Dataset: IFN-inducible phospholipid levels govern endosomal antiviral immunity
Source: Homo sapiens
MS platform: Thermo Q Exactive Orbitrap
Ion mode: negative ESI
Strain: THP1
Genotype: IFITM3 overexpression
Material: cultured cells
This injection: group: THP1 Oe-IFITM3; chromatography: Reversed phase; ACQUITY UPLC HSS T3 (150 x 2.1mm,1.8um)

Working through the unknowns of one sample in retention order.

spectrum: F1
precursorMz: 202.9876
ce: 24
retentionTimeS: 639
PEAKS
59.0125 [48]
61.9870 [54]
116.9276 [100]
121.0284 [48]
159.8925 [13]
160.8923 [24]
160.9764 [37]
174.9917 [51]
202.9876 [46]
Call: Mass differences fit CO to 174.9917, C2H2O to 160.9764. No confident formula. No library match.

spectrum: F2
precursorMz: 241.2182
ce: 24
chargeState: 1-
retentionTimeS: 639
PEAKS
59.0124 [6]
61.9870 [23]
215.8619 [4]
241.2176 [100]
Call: Best ion formula, uncertain: C15H29O2-.

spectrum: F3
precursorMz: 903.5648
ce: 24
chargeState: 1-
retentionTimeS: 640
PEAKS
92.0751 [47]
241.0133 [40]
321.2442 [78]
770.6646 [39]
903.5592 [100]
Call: Fragment formulas: 321.2442 C20H33O3-, 241.0133 C6H10O8P-. Best ion formula, uncertain: C47H84O14P-.

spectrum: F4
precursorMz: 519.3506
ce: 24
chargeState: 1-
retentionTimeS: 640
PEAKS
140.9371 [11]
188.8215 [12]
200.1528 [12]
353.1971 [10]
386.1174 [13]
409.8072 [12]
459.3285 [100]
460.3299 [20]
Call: Mass differences fit C2H4O2 to 459.3285. Candidate ion formulas, none certain: C34H47O4- (29% of fragment height). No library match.

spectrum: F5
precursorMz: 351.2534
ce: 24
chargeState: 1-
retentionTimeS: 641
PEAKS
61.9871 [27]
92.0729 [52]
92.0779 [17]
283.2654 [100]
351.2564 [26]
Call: Best ion formula, uncertain: C21H35O4-.

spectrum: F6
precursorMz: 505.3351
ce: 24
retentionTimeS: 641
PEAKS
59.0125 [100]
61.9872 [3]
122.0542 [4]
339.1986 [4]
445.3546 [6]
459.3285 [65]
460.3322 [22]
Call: Mass differences fit CH2O2 to 459.3285. No confident formula. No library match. The spectrum may be mixed.

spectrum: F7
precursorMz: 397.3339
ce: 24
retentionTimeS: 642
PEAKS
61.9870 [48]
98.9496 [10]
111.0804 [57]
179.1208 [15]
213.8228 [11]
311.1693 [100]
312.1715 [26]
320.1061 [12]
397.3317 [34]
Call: Composition C24H45O4-; not identified further. This scan alone may not settle the call. Some main peaks are unassigned, so the spectrum may be mixed.

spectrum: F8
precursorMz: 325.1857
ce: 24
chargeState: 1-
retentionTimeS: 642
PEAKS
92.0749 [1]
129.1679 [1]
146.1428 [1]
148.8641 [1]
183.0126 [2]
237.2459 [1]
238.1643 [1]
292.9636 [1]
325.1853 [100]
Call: Composition C18H29O3S-; not identified further. This scan alone may not settle the call.
